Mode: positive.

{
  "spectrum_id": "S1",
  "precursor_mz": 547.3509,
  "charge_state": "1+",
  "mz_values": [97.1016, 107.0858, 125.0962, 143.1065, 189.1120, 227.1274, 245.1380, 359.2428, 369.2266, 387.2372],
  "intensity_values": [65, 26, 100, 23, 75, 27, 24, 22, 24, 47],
  "assignment": ["C7H13+", "C8H11+", "", "C8H15O2+", "C9H17O4+", "C12H19O4+", "C12H21O5+", "C19H35O6+", "C20H33O6+", "C20H35O7+"]
}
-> Likely formula C28H50O10 ([M+H]+, ion C28H51O10+). (p = 0.85). RT 283 s.

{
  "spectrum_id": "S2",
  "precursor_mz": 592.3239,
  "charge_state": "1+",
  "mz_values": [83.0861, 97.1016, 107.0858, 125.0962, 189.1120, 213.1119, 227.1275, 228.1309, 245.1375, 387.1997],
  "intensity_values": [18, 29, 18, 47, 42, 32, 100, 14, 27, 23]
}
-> Fragments with one fitting formula: 107.0858 C8H11+, 97.1016 C7H13+, 83.0861 C6H11+. RT 277 s.

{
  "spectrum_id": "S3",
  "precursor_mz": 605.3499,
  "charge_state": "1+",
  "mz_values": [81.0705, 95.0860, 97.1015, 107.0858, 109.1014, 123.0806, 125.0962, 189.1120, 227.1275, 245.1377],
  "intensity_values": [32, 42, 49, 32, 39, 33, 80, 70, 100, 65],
  "assignment": ["C6H9+", "C7H11+", "C7H13+", "C8H11+", "C8H13+", "", "", "C9H17O4+", "C12H19O4+", "C12H21O5+"]
}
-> Best ion formula, uncertain: C30H53O12+. (p = 0.51). RT 278 s.

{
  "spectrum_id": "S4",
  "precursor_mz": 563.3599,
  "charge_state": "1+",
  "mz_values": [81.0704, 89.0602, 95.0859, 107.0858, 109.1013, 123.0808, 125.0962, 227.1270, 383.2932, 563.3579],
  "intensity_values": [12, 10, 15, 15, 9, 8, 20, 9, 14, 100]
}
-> Fragments with one fitting formula: 109.1013 C8H13+, 107.0858 C8H11+, 95.0859 C7H11+, 89.0602 C4H9O2+, 81.0704 C6H9+. Commonly read as 89.0602 (polyethylene glycol unit), though other structures fit. Tentative formulas, best first: C32H51O8+ 0.15. RT 274 s.

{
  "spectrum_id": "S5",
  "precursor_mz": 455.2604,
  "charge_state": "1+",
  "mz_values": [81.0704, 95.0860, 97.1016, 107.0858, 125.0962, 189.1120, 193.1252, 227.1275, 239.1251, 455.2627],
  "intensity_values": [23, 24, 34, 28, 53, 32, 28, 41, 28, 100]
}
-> Fragments with one fitting formula: 107.0858 C8H11+, 97.1016 C7H13+, 95.0860 C7H11+, 81.0704 C6H9+. RT 285 s.

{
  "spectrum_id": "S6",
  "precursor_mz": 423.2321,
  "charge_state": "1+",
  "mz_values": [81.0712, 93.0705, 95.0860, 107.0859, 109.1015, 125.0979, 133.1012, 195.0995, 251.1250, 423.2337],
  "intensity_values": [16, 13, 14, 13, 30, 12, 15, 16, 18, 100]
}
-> Fragments with one fitting formula: 133.1012 C10H13+, 109.1015 C8H13+, 107.0859 C8H11+, 95.0860 C7H11+, 93.0705 C7H9+. RT 283 s.

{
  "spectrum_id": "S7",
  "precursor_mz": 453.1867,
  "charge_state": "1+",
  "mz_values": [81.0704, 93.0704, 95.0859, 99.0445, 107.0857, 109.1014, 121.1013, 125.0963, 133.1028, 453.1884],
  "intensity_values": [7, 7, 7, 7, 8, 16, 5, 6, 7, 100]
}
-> Fragments with one fitting formula: 109.1014 C8H13+, 107.0857 C8H11+, 99.0445 C5H7O2+, 95.0859 C7H11+, 93.0704 C7H9+, 81.0704 C6H9+. RT 279 s.

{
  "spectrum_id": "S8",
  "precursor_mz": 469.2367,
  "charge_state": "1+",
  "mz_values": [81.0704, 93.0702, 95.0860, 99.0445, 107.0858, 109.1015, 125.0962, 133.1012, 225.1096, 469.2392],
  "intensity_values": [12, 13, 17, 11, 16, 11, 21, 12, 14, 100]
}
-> Fragments with one fitting formula: 133.1012 C10H13+, 109.1015 C8H13+, 107.0858 C8H11+, 99.0445 C5H7O2+, 95.0860 C7H11+, 93.0702 C7H9+, 81.0704 C6H9+. RT 278 s.

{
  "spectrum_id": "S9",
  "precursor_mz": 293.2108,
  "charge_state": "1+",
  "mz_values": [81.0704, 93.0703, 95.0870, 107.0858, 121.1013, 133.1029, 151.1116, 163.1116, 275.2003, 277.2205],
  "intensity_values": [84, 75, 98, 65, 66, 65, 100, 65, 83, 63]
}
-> Neutral losses: H2O to 275.2003. Fragments with one fitting formula: 163.1116 C11H15O+, 151.1116 C10H15O+, 107.0858 C8H11+, 93.0703 C7H9+, 81.0704 C6H9+. RT 281 s.

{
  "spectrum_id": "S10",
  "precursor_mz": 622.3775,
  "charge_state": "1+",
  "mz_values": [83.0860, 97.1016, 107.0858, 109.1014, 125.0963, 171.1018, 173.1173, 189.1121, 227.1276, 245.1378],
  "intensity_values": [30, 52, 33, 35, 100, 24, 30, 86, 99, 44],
  "assignment": ["C6H11+", "C7H13+", "C8H11+", "C8H13+", "", "C9H15O3+", "C9H17O3+", "C9H17O4+", "C12H19O4+", "C12H21O5+"]
}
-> Likely formula C30H52O12 ([M+NH4]+, ion C30H56NO12+). A better scan would help confirm this. (p = 0.72). RT 276 s.

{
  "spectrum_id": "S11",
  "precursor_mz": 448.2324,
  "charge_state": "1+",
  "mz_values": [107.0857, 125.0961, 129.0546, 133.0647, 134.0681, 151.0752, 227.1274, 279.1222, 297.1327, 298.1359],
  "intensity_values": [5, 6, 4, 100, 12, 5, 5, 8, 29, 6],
  "assignment": ["C8H11+", "", "C6H9O3+", "C9H9O+", "", "C9H11O2+", "C12H19O4+", "C15H19O5+", "C15H21O6+", ""]
}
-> Likely formula C24H30O7 ([M+NH4]+, ion C24H34NO7+). (p = 0.88). RT 279 s.

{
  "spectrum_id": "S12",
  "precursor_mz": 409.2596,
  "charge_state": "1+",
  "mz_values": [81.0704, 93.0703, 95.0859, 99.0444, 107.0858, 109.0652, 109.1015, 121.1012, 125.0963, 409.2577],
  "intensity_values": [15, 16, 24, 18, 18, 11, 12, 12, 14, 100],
  "assignment": ["C6H9+", "C7H9+", "C7H11+", "C5H7O2+", "C8H11+", "C7H9O+", "C8H13+", "", "", "C23H37O6+ (precursor)"]
}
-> Best ion formula, uncertain: C23H37O6+. This spectrum alone may not be enough to confirm it. (p = 0.53). RT 278 s.

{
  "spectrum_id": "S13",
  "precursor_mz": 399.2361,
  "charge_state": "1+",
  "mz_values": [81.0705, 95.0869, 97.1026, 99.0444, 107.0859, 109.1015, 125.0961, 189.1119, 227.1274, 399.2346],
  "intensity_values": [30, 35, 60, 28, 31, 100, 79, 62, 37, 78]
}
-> Fragments with one fitting formula: 109.1015 C8H13+, 107.0859 C8H11+, 99.0444 C5H7O2+, 81.0705 C6H9+. Tentative formulas, best first: C21H35O7+ 0.11. RT 282 s.

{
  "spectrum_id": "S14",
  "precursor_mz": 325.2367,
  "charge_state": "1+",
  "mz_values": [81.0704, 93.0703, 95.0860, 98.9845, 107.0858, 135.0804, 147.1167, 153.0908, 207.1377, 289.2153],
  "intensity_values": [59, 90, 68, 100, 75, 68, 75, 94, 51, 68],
  "assignment": ["C6H9+", "C7H9+", "C7H11+", "", "C8H11+", "", "C11H15+", "C9H13O2+", "C13H19O2+", "C19H29O2+ (2 H2O lost)"]
}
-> Likely formula C19H32O4 ([M+H]+, ion C19H33O4+). (p = 0.90). RT 280 s.

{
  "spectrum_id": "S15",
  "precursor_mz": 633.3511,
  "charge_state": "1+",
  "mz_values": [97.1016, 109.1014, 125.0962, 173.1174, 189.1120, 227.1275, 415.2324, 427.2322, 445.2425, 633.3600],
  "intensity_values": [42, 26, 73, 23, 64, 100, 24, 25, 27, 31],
  "assignment": ["C7H13+", "C8H13+", "", "C9H17O3+", "C9H17O4+", "C12H19O4+", "C21H35O8+", "C22H35O8+", "C22H37O9+", ""]
}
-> Best ion formula, uncertain: C31H53O13+. Another ion of the same compound would help confirm this. (p = 0.67). RT 283 s.

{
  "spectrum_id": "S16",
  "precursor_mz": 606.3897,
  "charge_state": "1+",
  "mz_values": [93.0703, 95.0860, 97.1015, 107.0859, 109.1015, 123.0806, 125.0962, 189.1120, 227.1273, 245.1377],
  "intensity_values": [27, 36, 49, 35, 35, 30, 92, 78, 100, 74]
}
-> Fragments with one fitting formula: 109.1015 C8H13+, 107.0859 C8H11+, 97.1015 C7H13+, 95.0860 C7H11+, 93.0703 C7H9+. RT 279 s.

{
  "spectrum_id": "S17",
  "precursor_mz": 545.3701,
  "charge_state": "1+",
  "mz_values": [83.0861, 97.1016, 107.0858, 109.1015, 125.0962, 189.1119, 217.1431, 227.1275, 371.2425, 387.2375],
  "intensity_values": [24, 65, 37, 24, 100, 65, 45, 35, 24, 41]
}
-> Fragments with one fitting formula: 109.1015 C8H13+, 107.0858 C8H11+, 97.1016 C7H13+, 83.0861 C6H11+. Tentative formulas, best first: C29H53O9+ 0.21. RT 282 s.

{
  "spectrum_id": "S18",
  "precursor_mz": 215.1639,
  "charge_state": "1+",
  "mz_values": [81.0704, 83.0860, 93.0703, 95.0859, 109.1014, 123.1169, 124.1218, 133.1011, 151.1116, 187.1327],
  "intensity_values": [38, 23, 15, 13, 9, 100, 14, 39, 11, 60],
  "assignment": ["C6H9+", "C6H11+", "C7H9+", "C7H11+", "C8H13+", "C9H15+ (C3H8O3 lost)", "", "C10H13+ (C2H10O3 lost)", "C10H15O+ (C2H8O2 lost)", "C10H19O3+ (C2H4 lost)"]
}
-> Tentatively ethyl 9-oxodecanoate, CCOC(=O)CCCCCCCC(C)=O or a related isomer (C12H22O3, [M+H]+). (p = 0.51). RT 281 s.
Ranked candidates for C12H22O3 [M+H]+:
ethyl 9-oxodecanoate, CCOC(=O)CCCCCCCC(C)=O 0.43
none of these 0.57

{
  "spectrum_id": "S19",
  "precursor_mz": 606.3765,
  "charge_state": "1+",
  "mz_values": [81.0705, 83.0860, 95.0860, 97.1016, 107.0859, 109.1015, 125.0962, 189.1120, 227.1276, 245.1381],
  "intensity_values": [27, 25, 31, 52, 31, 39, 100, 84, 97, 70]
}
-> Tentative formulas, best first: C30H57NO9P+ 0.67. If right, neutral C30H56NO9P, [M+H]+. If C30H57NO9P+: main product ions: 245.1381 C12H21O5+, 227.1276 C12H19O4+, 189.1120 C9H17O4+, 109.1015 C8H13+, 107.0859 C8H11+, 97.1016 C7H13+, 95.0860 C7H11+, 83.0860 C6H11+, 81.0705 C6H9+. RT 276 s.

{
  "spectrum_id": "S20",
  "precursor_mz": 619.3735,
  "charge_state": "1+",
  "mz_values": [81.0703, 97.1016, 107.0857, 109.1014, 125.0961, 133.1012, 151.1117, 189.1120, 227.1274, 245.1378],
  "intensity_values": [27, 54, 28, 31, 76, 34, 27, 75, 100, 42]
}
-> Fragments with one fitting formula: 151.1117 C10H15O+, 133.1012 C10H13+, 109.1014 C8H13+, 107.0857 C8H11+, 97.1016 C7H13+, 81.0703 C6H9+. RT 280 s.

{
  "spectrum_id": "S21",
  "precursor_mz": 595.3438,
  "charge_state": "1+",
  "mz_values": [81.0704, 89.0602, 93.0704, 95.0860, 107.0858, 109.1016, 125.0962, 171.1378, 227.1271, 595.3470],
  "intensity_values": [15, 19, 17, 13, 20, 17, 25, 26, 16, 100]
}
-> Fragments with one fitting formula: 171.1378 C10H19O2+, 109.1016 C8H13+, 107.0858 C8H11+, 95.0860 C7H11+, 93.0704 C7H9+, 89.0602 C4H9O2+, 81.0704 C6H9+. Commonly read as 89.0602 (polyethylene glycol unit), though other structures fit. Tentative formulas, best first: C27H51N2O12+ 0.23. RT 279 s.

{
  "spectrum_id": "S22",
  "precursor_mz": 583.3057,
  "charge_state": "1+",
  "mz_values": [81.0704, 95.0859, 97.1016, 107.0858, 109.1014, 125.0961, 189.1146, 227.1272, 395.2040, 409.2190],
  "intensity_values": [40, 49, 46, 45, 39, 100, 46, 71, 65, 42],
  "assignment": ["C6H9+", "C7H11+", "C7H13+", "C8H11+", "C8H13+", "", "", "C12H19O4+", "C19H32NaO7+", "C20H34NaO7+"]
}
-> Best ion formula, uncertain: C28H48NaO11+. (p = 0.57). RT 280 s.

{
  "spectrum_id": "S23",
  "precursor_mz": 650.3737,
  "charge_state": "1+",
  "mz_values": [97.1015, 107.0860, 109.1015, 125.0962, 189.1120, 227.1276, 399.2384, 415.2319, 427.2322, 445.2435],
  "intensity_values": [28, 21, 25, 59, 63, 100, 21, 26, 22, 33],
  "assignment": ["C7H13+", "C8H11+", "C8H13+", "", "C9H17O4+", "C12H19O4+", "C21H35O7+", "C21H35O8+", "C22H35O8+", "C22H37O9+"]
}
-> Best ion formula, uncertain: C31H56NO13+. RT 283 s.

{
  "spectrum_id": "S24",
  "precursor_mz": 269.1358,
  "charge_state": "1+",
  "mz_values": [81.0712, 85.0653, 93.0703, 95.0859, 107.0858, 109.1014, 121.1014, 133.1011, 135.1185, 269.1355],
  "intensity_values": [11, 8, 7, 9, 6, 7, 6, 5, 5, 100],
  "assignment": ["", "C5H9O+", "C7H9+", "C7H11+", "C8H11+", "C8H13+", "", "C10H13+", "", "C12H22NaO5+ (precursor)"]
}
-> Best ion formula, uncertain: C12H22NaO5+. (p = 0.56). RT 275 s.

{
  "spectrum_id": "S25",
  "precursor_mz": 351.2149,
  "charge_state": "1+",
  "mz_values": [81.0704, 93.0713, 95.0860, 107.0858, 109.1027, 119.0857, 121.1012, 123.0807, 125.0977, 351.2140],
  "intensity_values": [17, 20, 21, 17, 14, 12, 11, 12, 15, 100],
  "assignment": ["C6H9+", "", "C7H11+", "C8H11+", "", "C9H11+", "", "", "", "C18H32NaO5+ (precursor)"]
}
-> Best ion formula, uncertain: C18H32NaO5+. (p = 0.58). RT 275 s.

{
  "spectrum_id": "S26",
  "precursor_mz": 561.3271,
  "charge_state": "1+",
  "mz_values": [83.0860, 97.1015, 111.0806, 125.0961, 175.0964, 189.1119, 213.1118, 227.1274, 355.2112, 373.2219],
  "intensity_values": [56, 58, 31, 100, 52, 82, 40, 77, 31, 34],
  "assignment": ["C6H11+", "C7H13+", "C7H11O+", "", "C8H15O4+", "C9H17O4+", "C11H17O4+", "C12H19O4+", "C19H31O6+", "C19H33O7+"]
}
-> Best ion formula, uncertain: C28H49O11+. RT 279 s.

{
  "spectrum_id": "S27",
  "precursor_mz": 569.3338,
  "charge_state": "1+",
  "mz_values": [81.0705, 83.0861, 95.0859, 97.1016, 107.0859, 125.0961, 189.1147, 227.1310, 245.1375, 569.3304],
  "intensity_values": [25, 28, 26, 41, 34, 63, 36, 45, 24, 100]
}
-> Fragments with one fitting formula: 107.0859 C8H11+, 97.1016 C7H13+, 95.0859 C7H11+, 83.0861 C6H11+, 81.0705 C6H9+. Tentative formulas, best first: C31H45N4O6+ 0.08. RT 284 s.

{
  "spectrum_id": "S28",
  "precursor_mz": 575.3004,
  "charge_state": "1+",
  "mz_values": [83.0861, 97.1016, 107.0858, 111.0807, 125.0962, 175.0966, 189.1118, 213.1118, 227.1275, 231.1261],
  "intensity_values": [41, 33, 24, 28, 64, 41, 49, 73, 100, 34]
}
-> Fragments with one fitting formula: 111.0807 C7H11O+, 107.0858 C8H11+, 97.1016 C7H13+, 83.0861 C6H11+. RT 276 s.

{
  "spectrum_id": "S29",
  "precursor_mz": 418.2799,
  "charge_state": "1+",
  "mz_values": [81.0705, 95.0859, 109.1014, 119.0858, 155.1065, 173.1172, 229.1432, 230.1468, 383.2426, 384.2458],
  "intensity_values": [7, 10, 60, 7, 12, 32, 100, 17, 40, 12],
  "assignment": ["C6H9+", "C7H11+", "C8H13+", "C9H11+", "C9H15O2+", "C9H17O3+", "C12H21O4+", "", "C21H35O6+ (H2O + NH3 lost)", ""]
}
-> Best ion formula, uncertain: C21H40NO7+. RT 282 s.

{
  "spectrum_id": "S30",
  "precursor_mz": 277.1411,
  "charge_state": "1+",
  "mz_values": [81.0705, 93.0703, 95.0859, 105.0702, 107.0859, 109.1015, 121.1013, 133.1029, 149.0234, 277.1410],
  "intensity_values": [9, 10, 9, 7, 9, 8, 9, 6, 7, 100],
  "assignment": ["C6H9+", "C7H9+", "C7H11+", "C8H9+", "C8H11+", "C8H13+", "", "", "", "C14H22NaO4+ (precursor)"]
}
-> Best ion formula, uncertain: C14H22NaO4+. (p = 0.56). RT 283 s.

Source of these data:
Organism: Homo sapiens
Mass spectrometer: Q Exactive
Preparation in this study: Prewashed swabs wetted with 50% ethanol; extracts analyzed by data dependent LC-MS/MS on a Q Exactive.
Extract: 50% ethanol swab
Material: skin and surface swab
Data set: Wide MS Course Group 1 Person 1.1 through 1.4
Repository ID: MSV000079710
